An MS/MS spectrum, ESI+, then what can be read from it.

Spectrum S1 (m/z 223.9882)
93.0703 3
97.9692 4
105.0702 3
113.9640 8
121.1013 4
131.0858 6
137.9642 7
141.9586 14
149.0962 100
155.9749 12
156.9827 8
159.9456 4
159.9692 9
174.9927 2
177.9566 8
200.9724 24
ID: Reads as inorganic or metal-containing ion. (p = 0.80). It comes off at 617 s.

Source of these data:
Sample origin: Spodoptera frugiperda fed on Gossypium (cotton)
MS platform: Q Exactive
Preparation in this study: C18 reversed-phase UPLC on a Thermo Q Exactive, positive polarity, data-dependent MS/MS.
Run details: method: C18 reversed phase UPLC, positive mode, Q Exactive; material: larval midgut content
Dataset: Massive Cotton pos gutcontent faeces
